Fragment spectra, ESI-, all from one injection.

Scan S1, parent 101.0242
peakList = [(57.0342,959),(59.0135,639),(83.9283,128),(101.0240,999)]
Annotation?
Likely formula C4H6O3 ([M-H]-, ion C4H5O3-). Confidence 0.81. tR 154 s. Energy setting: 35.
Ranked candidates for C4H6O3 [M-H]-: 4-hydroxy-4-methyloxetan-2-one, CC1(O)CC(=O)O1 0.18; 3-hydroxybut-3-enoic Acid, C=C(O)CC(=O)O 0.12; Acetoacetic acid, CC(=O)CC(=O)O 0.05; other 0.65

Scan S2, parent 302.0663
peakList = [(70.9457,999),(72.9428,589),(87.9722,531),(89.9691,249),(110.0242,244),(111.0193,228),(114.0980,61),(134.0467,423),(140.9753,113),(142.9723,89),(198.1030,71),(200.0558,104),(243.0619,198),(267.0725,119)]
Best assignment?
Reads as inorganic or metal-containing ion. Confidence 0.80. tR 154 s. Energy setting: 35.

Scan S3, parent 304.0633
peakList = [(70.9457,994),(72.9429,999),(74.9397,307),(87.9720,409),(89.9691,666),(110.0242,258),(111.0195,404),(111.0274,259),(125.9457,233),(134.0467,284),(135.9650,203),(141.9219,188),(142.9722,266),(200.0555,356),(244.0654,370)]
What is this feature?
Reads as inorganic or metal-containing ion. Confidence 0.80. tR 154 s. Energy setting: 35.

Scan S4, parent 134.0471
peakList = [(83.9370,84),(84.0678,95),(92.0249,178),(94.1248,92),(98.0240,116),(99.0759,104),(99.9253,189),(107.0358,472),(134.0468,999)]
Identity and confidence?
Ion formula C5H4N5-; adduct and structure open. A better scan would help confirm this. tR 155 s. Energy setting: 35.

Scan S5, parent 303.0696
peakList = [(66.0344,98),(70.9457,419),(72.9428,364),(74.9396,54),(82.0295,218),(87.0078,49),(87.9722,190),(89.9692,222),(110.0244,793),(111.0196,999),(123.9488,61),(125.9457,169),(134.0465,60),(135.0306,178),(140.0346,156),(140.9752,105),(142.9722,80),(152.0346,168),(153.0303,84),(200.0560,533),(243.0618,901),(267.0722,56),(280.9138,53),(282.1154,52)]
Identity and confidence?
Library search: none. Formula: undetermined. tR 155 s. Energy setting: 35.

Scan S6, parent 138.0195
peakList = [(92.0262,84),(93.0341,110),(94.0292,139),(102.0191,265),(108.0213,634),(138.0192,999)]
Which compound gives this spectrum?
Likely formula C6H5NO3 ([M-H]-, ion C6H4NO3-). tR 155 s. Energy setting: 35.

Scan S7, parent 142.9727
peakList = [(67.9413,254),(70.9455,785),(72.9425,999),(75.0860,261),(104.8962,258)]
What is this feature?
Reads as inorganic or metal-containing ion. Confidence 0.65. tR 156 s. Energy setting: 35.

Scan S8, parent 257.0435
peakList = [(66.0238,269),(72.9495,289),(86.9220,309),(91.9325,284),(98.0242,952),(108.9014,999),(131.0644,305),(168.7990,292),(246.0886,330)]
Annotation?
Ion formula C8H14ClO7-; adduct and structure open. This ion alone may not settle the call. Much of the strong signal is not assigned to this ion. tR 156 s. Energy setting: 35.

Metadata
Species: Vibrio cholerae
Acquired on: Thermo Fusion Orbitrap
Strain: N16961 background
Method: hilic neg
Material: bacterial cells
This injection: sample source: Bacterial origin; factor: mutanat
Title: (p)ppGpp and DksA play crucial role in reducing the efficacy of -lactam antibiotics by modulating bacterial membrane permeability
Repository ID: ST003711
